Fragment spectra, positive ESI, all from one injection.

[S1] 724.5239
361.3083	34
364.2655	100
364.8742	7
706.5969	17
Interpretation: Ion formula probably C41H75NO7P+. This scan alone may not settle the call. Elutes at 52.2 min.

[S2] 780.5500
146.9812	100	C2H5NaO4P+
184.0724	20
465.2359	6	C23H39NaO6P+
575.5008	44
597.4823	71
721.4749	12	C39H71NaO8P+ (C3H9N lost)
Interpretation: Ion C42H80NNaO8P+, likely [M+Na]+ of C42H80NO8P; structure open. Class: Glycerophospholipids. Elutes at 50.4 min.

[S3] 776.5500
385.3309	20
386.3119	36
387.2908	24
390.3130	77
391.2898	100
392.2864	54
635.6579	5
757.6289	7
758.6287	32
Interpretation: Ion formula probably C45H77NO7P+. The selected precursor is its M+2 isotope peak. Elutes at 51.9 min.

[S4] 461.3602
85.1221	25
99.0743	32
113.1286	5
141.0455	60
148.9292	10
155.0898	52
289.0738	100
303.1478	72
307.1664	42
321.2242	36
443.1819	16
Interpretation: Ion formula probably C29H49O4+. This scan alone may not settle the call. Some main peaks are unassigned, so the spectrum may be mixed. Elutes at 50.7 min.

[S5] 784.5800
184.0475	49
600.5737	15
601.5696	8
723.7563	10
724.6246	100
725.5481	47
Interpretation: Ion formula probably C44H83NO8P+. Some main peaks are unassigned, so the spectrum may be mixed. Elutes at 53.7 min.

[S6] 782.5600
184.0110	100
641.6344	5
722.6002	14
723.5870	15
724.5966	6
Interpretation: Ion formula probably C44H81NO8P+. Some main peaks are unassigned, so the spectrum may be mixed. Elutes at 53.0 min.

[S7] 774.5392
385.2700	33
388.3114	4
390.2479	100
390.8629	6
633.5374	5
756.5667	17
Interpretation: Ion formula probably C45H77NO7P+. Elutes at 51.6 min.

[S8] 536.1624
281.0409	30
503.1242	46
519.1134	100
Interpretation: Reads as siloxane background ion. This scan alone may not settle the call. Elutes at 51.9 min.

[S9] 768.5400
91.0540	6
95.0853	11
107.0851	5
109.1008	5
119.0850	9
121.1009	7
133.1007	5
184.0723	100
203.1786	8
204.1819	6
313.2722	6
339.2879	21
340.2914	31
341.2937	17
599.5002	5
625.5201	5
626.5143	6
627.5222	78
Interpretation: Mass differences fit C2H8NO4P to 627.5222. By mass alone: 121.1009 C9H13+, 119.0850 C9H11+, 95.0853 C7H11+, 91.0540 C7H7+. Formula: undetermined. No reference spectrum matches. Elutes at 50.6 min.

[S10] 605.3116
159.0112	4
213.1664	5
215.0988	11
223.0274	8	C7H13O4P2+
241.0841	12	C15H13O3+
243.1547	6
271.1892	47
279.1058	43
297.1174	15
335.1736	100	C12H33O6P2+
335.8377	6
437.1391	6
493.2399	23
549.3090	64
Interpretation: Likely Bis (2,4-di-tert-butylphenyl) pentaerythritol diphosphite, CC(C)(C)c1ccc(OP2OCC3(CO2)COP(Oc2ccc(C(C)(C)C)cc2C(C)(C)C)OC3)c(C(C)(C)C)c1 (C33H50O6P2, [M+H]+). Class: Benzene and substituted derivatives. This scan alone may not settle the call. Elutes at 53.7 min.
Chance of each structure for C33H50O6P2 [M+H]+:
Bis (2,4-di-tert-butylphenyl) pentaerythritol diphosphite, CC(C)(C)c1ccc(OP2OCC3(CO2)COP(Oc2ccc(C(C)(C)C)cc2C(C)(C)C)OC3)c(C(C)(C)C)c1 0.73
none of these 0.27

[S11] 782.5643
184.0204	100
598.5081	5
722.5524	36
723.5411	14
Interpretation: Ion formula probably C44H81NO8P+. Elutes at 50.9 min.

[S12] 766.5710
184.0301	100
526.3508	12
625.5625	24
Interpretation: Ion formula probably C44H81NO7P+. This scan alone may not settle the call. Elutes at 52.6 min.

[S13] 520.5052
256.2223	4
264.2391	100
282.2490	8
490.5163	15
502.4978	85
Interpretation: Composition C34H66NO2+; not identified further. This scan alone may not settle the call. Some main peaks are unassigned, so the spectrum may be mixed. Elutes at 53.0 min.

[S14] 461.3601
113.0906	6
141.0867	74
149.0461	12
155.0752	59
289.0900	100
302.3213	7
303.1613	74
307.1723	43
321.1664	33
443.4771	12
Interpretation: Ion formula probably C29H49O4+. This scan alone may not settle the call. Some main peaks are unassigned, so the spectrum may be mixed. Elutes at 52.8 min.

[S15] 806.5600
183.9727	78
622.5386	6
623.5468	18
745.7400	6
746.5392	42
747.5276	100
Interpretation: Ion formula probably C46H81NO8P+. This scan alone may not settle the call. Some main peaks are unassigned, so the spectrum may be mixed. Elutes at 51.1 min.

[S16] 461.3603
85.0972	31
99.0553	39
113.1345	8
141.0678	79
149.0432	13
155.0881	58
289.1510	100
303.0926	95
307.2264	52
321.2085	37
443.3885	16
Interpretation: Ion formula probably C29H49O4+. This scan alone may not settle the call. Some main peaks are unassigned, so the spectrum may be mixed. Elutes at 51.7 min.

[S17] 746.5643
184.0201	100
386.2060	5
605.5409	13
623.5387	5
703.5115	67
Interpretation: Ion formula probably C41H81NO8P+. This scan alone may not settle the call. Elutes at 52.9 min.

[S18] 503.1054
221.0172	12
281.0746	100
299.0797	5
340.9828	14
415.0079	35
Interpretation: Reads as siloxane background ion. This scan alone may not settle the call. Elutes at 51.9 min.

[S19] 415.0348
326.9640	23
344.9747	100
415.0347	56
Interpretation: Reads as inorganic or metal-containing ion. Elutes at 51.9 min.

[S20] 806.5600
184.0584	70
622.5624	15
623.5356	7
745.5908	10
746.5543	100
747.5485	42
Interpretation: Ion formula probably C46H81NO8P+. Elutes at 50.0 min.

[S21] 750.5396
361.2928	27
364.2612	48
387.3272	25
390.2623	100	C23H36NO4+
390.9752	6
609.5615	9	C42H73O2+
732.5808	22
Interpretation: Ion formula probably C43H77NO7P+. Elutes at 53.4 min.

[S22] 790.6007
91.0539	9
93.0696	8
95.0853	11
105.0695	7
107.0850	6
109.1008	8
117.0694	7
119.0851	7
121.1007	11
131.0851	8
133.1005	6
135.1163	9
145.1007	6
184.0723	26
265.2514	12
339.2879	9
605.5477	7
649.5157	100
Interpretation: By mass alone: 145.1007 C11H13+, 135.1163 C10H15+, 133.1005 C10H13+, 131.0851 C10H11+, 121.1007 C9H13+, 119.0851 C9H11+, 117.0694 C9H9+, 109.1008 C8H13+, 107.0850 C8H11+, 105.0695 C8H9+, 95.0853 C7H11+, 93.0696 C7H9+, 91.0539 C7H7+. Formula: undetermined. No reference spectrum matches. Elutes at 50.0 min.

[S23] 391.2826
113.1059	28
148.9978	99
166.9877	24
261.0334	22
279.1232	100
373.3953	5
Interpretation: Ion formula probably C24H39O4+. This scan alone may not settle the call. Some main peaks are unassigned, so the spectrum may be mixed. Elutes at 50.8 min.

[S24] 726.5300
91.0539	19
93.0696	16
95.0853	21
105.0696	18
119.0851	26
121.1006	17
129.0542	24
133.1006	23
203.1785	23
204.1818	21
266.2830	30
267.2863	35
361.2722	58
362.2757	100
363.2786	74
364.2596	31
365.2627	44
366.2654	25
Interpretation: Ion formula probably C41H75NO7P+. The selected precursor is its M+2 isotope peak. Elutes at 52.3 min.

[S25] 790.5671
184.0371	64	C4H11NO5P+
550.3859	9	C28H57NO7P+
605.5996	100	C44H77+
648.6210	4
649.5913	42	C45H77O2+
730.5372	6
746.5508	4
Interpretation: Tentatively the lipid PC O-38:7 (C46H80NO7P, [M+H]+). Elutes at 52.1 min.

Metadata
Sample origin: Mus musculus
Instrument: LTQ Orbitrap Velos
Material: lung
Method: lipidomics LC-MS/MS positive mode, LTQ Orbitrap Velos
Time: 1 days
Dataset: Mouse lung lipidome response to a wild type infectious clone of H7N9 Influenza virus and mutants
